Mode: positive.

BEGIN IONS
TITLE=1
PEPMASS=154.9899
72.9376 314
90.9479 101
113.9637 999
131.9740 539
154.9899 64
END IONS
Reads as inorganic or metal-containing ion. (p = 0.80). Retention time: 7.7 min.

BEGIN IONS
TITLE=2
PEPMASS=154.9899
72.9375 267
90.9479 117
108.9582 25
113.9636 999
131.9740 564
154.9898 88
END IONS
Reads as inorganic or metal-containing ion. (p = 0.80). Retention time: 8.5 min.

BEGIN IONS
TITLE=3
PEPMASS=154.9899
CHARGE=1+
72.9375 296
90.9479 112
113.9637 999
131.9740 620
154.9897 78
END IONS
Reads as inorganic or metal-containing ion. (p = 0.80). Retention time: 8.1 min.

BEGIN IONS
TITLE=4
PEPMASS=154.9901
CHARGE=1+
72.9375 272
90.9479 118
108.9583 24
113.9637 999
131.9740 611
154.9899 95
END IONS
Reads as inorganic or metal-containing ion. (p = 0.80). Retention time: 8.7 min.

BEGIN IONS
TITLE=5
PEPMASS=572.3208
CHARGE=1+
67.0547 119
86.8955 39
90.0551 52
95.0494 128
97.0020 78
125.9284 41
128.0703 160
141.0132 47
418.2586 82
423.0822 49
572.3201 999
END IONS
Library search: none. No formula scored well. Low-mass fragments fit 128.0703 C6H10NO2+, 95.0494 C6H7O+, 90.0551 C3H8NO2+. Retention time: 8.9 min.

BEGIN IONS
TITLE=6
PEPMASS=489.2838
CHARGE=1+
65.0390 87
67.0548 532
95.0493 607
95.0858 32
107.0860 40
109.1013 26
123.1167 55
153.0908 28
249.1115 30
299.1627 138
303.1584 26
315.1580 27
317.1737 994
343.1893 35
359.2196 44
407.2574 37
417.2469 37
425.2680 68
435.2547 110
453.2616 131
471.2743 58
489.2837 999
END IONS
[M+H]+ of C28H40O7; a weak lead is CC1=C(CO)C(=O)OC(C(C)C2CCC3C4CC5OC56C(O)CCC(=O)C6(CO)C4CCC23C)C1 or something close to it. Class: Steroids and steroid derivatives. (p = 0.51). Retention time: 8.0 min.
Ranked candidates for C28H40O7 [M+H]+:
- Viscosalactone B, CC1=C(CO)C(=O)OC(C(C)C2CCC3C4CC5OC56C(O)C(O)CC(=O)C6(C)C4CCC23C)C1 0.11
- CC1=C(CO)C(=O)OC(C(C)C2CCC3(O)C4CC5OC56CC(O)CC(=O)C6(C)C4CCC23C)C1 0.05
- CC1=C(CO)C(=O)OC(C(C)C2CCC3C4CC5OC56C(O)CCC(=O)C6(CO)C4CCC23C)C1 0.04
- not listed 0.80
Fragment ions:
- 65.0390: C5H5+
- 67.0548: C5H7+
- 95.0493: C6H7O+
- 107.0860: C8H11+
- 123.1167: C9H15+
- 317.1737: C19H25O4+
- 425.2680: C27H37O4+
- 471.2743: C28H39O6+
- 489.2837: C28H41O7+ (precursor)

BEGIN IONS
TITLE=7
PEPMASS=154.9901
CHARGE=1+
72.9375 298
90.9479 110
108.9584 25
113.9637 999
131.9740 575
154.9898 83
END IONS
Reads as inorganic or metal-containing ion. (p = 0.80). Retention time: 8.9 min.

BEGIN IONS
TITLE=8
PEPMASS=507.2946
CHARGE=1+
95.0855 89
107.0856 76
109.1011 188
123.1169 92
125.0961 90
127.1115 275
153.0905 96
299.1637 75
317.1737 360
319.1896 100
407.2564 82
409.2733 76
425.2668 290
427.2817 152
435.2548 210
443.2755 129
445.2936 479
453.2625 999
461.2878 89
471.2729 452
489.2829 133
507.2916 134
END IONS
Likely formula C28H42O8 ([M+H]+, ion C28H43O8+). Class: Steroids and steroid derivatives. (p = 0.81). Retention time: 8.4 min.
Ranked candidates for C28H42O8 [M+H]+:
- CC1CC(C(C)(O)C2CCC3(O)C4=CC(=O)C5(O)CC(O)C(O)CC5(C)C4CCC23C)OC(=O)C1C 0.45
- not listed 0.55
Fragment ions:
- 95.0855: C7H11+
- 107.0856: C8H11+
- 109.1011: C8H13+
- 123.1169: C9H15+
- 125.0961: C8H13O+
- 127.1115: C8H15O+
- 153.0905: C9H13O2+
- 299.1637: C19H23O3+
- 317.1737: C19H25O4+
- 319.1896: C19H27O4+
- 407.2564: C27H35O3+
- 409.2733: C27H37O3+
- 445.2936: C27H41O5+
- 453.2625: C28H37O5+
- 471.2729: C28H39O6+
- 489.2829: C28H41O7+
- 507.2916: C28H43O8+ (precursor)

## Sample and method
Organism: Solanum caavurana
Mass spectrometer: Q Exactive Plus
Preparation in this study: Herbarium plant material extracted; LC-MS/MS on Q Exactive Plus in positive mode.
Material: herbarium plant specimen
Method: positive mode, Q Exactive Plus
Title: RFA Herbarium Solanum samples 2018
Tags: Solanum, Herbarium
Accession: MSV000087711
